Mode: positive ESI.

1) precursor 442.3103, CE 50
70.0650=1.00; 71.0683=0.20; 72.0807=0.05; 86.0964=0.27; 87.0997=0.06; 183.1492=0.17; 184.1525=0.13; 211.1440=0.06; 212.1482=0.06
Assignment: Ion C22H41N4O5+, likely [M+H]+ of C22H40N4O5; structure open. The selected precursor is its M+1 isotope peak. Retention time: 0.9 min.

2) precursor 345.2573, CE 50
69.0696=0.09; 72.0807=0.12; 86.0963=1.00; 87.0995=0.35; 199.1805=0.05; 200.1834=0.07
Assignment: Tentatively Leu-Ile-Val, CCC(C)C(NC(=O)C(N)CC(C)C)C(=O)NC(C(=O)O)C(C)C or a related isomer (C17H33N3O4, [M+H]+). The selected precursor is its M+1 isotope peak. Retention time: 0.9 min.

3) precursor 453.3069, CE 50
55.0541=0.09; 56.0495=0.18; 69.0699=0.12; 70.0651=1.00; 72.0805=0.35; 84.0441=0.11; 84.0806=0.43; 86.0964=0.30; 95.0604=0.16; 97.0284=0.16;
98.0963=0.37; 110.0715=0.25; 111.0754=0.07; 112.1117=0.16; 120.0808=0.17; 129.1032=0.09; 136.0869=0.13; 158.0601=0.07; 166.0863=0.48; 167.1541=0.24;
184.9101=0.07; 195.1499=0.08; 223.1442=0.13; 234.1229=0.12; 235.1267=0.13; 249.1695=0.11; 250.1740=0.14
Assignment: Tentative formulas, best first: C23H41N4O5+, score 0.65. If right, neutral C23H40N4O5, [M+H]+. Assuming C23H41N4O5+: fragment formulas: 249.1695 C12H25O5+, 234.1229 C12H16N3O2+, 223.1442 C12H19N2O2+, 195.1499 C11H19N2O+, 167.1541 C10H19N2+, 166.0863 C9H12NO2+, 158.0601 C10H8NO+, 136.0869 C7H10N3+, 120.0808 C8H10N+, 112.1117 C7H14N+, 110.0715 C5H8N3+, 98.0963 C6H12N+, 97.0284 C5H5O2+, 95.0604 C5H7N2+, 86.0964 C5H12N+, 84.0806 C5H10N+, 84.0441 C4H6NO+, 72.0805 C4H10N+, 70.0651 C4H8N+, 69.0699 C5H9+, 56.0495 C3H6N+, 55.0541 C4H7+. The spectrum may be mixed. Retention time: 0.9 min.

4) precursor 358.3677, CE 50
57.0699=0.04 C4H9+; 69.0699=0.08 C5H9+; 70.0651=0.12 C4H8N+; 72.0808=0.04 C4H10N+; 86.0963=1.00 C5H12N+; 88.0757=0.07 C4H10NO+; 112.1123=0.05 C7H14N+; 199.1802=0.07; 358.3676=0.26 C22H48NO2+ precursor
Assignment: Ion formula C22H48NO2+; adduct and structure open. A better scan would help confirm this. The spectrum may be mixed. Retention time: 0.9 min.

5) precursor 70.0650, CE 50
41.0383=0.01 C3H5+ loss of CH3N; 43.0541=0.01 C3H7+ loss of HCN; 68.0492=0.01; 70.0650=1.00 C4H8N+ precursor
Assignment: Ion formula C4H8N+; adduct and structure open. Retention time: 0.9 min.

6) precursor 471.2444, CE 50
55.0542=0.04 C4H7+; 56.0495=0.04 C3H6N+; 69.0698=0.05 C5H9+; 70.0650=1.00 C4H8N+; 72.0807=0.36 C4H10N+; 84.0444=0.11 C4H6NO+; 84.0806=0.06 C5H10N+; 86.0963=0.47 C5H12N+; 112.1118=0.08 C7H14N+; 127.0863=0.09 C6H11N2O+;
148.0602=0.06 C5H10NO4+; 155.0815=0.07 C7H11N2O2+; 183.1490=0.25 C10H19N2O+; 211.1436=0.10 C11H19N2O2+; 358.1976=0.05 C16H28N3O6+ loss of C5H7NO2
Assignment: Ion C21H35N4O8+, likely [M+H]+ of C21H34N4O8; structure open. The spectrum may be mixed. Retention time: 0.9 min.
Structure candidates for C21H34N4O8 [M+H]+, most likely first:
- CCC(C)C(NC(=O)C1CCC(=O)N1)C(=O)NC(C(=O)NC(CCC(=O)O)C(=O)O)C(C)C (in silico) (15%)
- CC(C)CC(NC(=O)C1CCC(=O)N1)C(=O)NC(C(=O)NC(CCC(=O)O)C(=O)O)C(C)C (in silico) (3%)
- other (82%)

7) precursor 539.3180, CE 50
70.0650=1.00 C4H8N+; 86.0962=0.06 C5H12N+; 127.0865=0.31 C6H11N2O+; 155.0815=0.23 C7H11N2O2+; 183.1489=0.06 C10H19N2O+; 215.1391=0.08 C10H19N2O3+; 272.1603=0.05 C12H22N3O4+
Assignment: Tentatively CCC(C)C(NC(=O)C1CCCN1C(=O)CN)C(=O)NCC(=O)N1CCCC1C(=O)NC(C(=O)O)C(C)C or a related isomer (C25H42N6O7, [M+H]+). Class: Polypeptides. Retention time: 0.9 min.
Structure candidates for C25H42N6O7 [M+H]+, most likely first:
- CCC(C)C(NC(=O)C1CCCN1C(=O)CN)C(=O)NCC(=O)N1CCCC1C(=O)NC(C(=O)O)C(C)C (18%)
- CC(C)CC(NC(=O)C1CCCN1C(=O)CN)C(=O)NCC(=O)N1CCCC1C(=O)NC(C(=O)O)C(C)C (in silico) (5%)
- other (77%)

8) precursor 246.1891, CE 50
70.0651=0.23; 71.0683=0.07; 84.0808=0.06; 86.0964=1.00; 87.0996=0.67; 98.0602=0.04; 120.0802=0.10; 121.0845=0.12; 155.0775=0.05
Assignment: Ion formula C12H25N2O3+; adduct and structure open. The selected precursor is its M+1 isotope peak. Retention time: 0.9 min.

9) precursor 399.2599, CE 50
70.0650=1.00 C4H8N+; 72.0807=0.09 C4H10N+; 84.0808=0.19 C5H10N+; 86.0966=0.07 C5H12N+; 98.0969=0.09 C6H12N+; 112.0758=0.04 C6H10NO+; 229.1542=0.14 C11H21N2O3+ loss of C8H14N2O2
Assignment: Tentatively CCC(C)C(NC(=O)C1CCCN1C(=O)C(NC(=O)C(C)N)C(C)C)C(=O)O or a related isomer (C19H34N4O5, [M+H]+). Retention time: 0.9 min.
Structure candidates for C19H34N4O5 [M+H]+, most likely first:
- CCC(C)C(NC(=O)C1CCCN1C(=O)C(NC(=O)C(C)N)C(C)C)C(=O)O (19%)
- CC(C)CC(NC(=O)C1CCCN1C(=O)C(NC(=O)C(C)N)C(C)C)C(=O)O (in silico) (3%)
- other (78%)

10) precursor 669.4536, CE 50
72.0807=0.28 C4H10N+; 84.0808=0.29 C5H10N+; 86.0600=0.17 C4H8NO+; 86.0964=0.63 C5H12N+; 127.0867=0.31 C6H11N2O+; 129.1023=0.15 C6H13N2O+; 131.8654=0.14; 169.1338=0.34 C9H17N2O+; 183.1493=1.00 C10H19N2O+; 197.1289=0.19 C10H17N2O2+;
211.1448=0.34 C11H19N2O2+
Assignment: Ion formula probably C33H61N6O8+. A better scan would help confirm this. Retention time: 0.9 min.

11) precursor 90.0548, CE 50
44.0494=1.00 C2H6N+ loss of CH2O2
Assignment: Ion C3H8NO2+, likely [M+H]+ of C3H7NO2; structure open. A better scan would help confirm this. Retention time: 0.9 min.
Structure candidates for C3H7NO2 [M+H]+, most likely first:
- Alanine, CC(N)C(=O)O (26%)
- other (74%)

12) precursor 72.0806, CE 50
55.0541=1.00 C4H7+ loss of NH3; 57.0572=0.14; 72.0807=0.99 C4H10N+ precursor
Assignment: Ion formula C4H10N+; adduct and structure open. May be an in-source fragment. Retention time: 0.9 min.

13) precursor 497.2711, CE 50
70.0650=1.00 C4H8N+; 72.0806=0.06 C4H10N+; 127.0865=0.43 C6H11N2O+; 155.0815=0.26 C7H11N2O2+; 169.1335=0.04 C9H17N2O+; 187.1075=0.15 C8H15N2O3+; 244.1287=0.07 C10H18N3O4+
Assignment: Tentatively CC(NC(=O)C1CCCN1C(=O)CNC(=O)C(NC(=O)C1CCCN1C(=O)CN)C(C)C)C(=O)O or a related isomer (C22H36N6O7, [M+H]+). Retention time: 0.9 min.
Structure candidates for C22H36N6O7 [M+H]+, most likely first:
- CC(NC(=O)C1CCCN1C(=O)CNC(=O)C(NC(=O)C1CCCN1C(=O)CN)C(C)C)C(=O)O (41%)
- other (59%)

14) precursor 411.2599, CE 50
70.0650=1.00 C4H8N+; 72.0807=0.26 C4H10N+; 116.0704=0.14 C5H10NO2+; 213.1234=0.42 C10H17N2O3+ loss of C10H18N2O2
Assignment: Tentatively CC(C)C(N)C(=O)NC(C(=O)N1CCCC1C(=O)N1CCCC1C(=O)O)C(C)C or a related isomer (C20H34N4O5, [M+H]+). Class: Polypeptides. Retention time: 0.9 min.
Structure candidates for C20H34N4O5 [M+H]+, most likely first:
- CC(C)C(N)C(=O)NC(C(=O)N1CCCC1C(=O)N1CCCC1C(=O)O)C(C)C (43%)
- other (57%)

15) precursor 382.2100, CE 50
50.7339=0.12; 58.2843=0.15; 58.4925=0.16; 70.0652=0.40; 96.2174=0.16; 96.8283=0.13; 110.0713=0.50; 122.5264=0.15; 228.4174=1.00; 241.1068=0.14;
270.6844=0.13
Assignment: Ion formula C17H33KN3O4+; adduct and structure open. This ion alone may not settle the call. Some main peaks are unassigned, so the spectrum may be mixed. Retention time: 0.9 min.

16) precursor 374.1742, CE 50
56.0494=0.10 C3H6N+; 61.0107=0.05 C2H5S+; 69.0699=0.06 C5H9+; 70.0651=0.05 C4H8N+; 84.0443=0.26 C4H6NO+; 84.0807=0.07 C5H10N+; 86.0963=1.00 C5H12N+; 102.0547=0.10 C4H8NO2+; 104.0527=0.10 C4H10NS+; 129.0658=0.07 C5H9N2O2+;
132.1019=0.05 C6H14NO2+; 133.0321=0.06 C5H9O2S+; 150.0585=0.06 C5H12NO2S+; 197.1283=0.15 C10H17N2O2+ loss of C6H11NO3S; 215.1385=0.10 C10H19N2O3+ loss of C6H9NO2S
Assignment: Tentatively Glu-Ile-Met, CCC(C)C(NC(=O)C(N)CCC(=O)O)C(=O)NC(CCSC)C(=O)O or a related isomer (C16H29N3O6S, [M+H-H2O]+). Class: Polypeptides. The spectrum may be mixed. Retention time: 0.9 min.
Structure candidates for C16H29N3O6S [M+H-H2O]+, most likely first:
- Glu-Ile-Met, CCC(C)C(NC(=O)C(N)CCC(=O)O)C(=O)NC(CCSC)C(=O)O (12%)
- other (88%)

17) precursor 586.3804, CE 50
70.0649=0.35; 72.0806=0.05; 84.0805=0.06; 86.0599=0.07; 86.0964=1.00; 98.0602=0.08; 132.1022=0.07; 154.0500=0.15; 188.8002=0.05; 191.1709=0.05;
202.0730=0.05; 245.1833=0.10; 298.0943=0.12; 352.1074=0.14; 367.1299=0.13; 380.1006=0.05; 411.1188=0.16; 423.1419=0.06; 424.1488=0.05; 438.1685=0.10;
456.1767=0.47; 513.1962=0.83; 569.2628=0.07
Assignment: Ion formula probably C28H52N5O8+. This spectrum alone may not be enough to confirm it. Some main peaks are unassigned, so the spectrum may be mixed. Retention time: 0.9 min.

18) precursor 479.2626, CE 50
70.0650=0.35 C4H8N+; 83.0603=0.04 C4H7N2+; 84.0810=0.05 C5H10N+; 86.0965=0.08 C5H12N+; 95.0603=0.16 C5H7N2+; 110.0712=1.00 C5H8N3+; 138.0659=0.05 C6H8N3O+; 178.1339=0.33 C10H16N3+; 206.1283=0.05 C11H16N3O+; 223.1554=0.44 C11H19N4O+;
229.1541=0.11 C11H21N2O3+; 251.1504=0.20 C12H19N4O2+; 479.2620=0.04 C22H40KN4O5+ precursor
Assignment: Ion C22H40KN4O5+, likely [M+K]+ of C22H40N4O5; structure open. This ion alone may not settle the call. The spectrum may be mixed. Retention time: 0.9 min.

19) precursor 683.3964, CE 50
72.0808=0.62 C4H10N+; 84.0444=0.20 C4H6NO+; 86.0962=1.00 C5H12N+; 118.0859=0.33 C5H12NO2+; 127.0873=0.10 C6H11N2O+; 183.1491=0.56 C10H19N2O+; 197.1292=0.21 C10H17N2O2+; 211.1447=0.22 C11H19N2O2+; 250.1764=0.07 C10H24N3O4+; 342.2365=0.08;
468.0999=0.08; 516.8162=0.07; 668.9482=0.08
Assignment: Ion C32H55N6O10+, likely [2M+H]+ of C16H27N3O5; structure open. This ion alone may not settle the call. The spectrum may be mixed. Retention time: 1.0 min.

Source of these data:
Species: Escherichia coli
Instrument: Thermo Orbitrap Exploris 240
This injection: material: culture supernatant; strain: clinical isolate; time: 2 h; dose: 4x MIC
Dataset: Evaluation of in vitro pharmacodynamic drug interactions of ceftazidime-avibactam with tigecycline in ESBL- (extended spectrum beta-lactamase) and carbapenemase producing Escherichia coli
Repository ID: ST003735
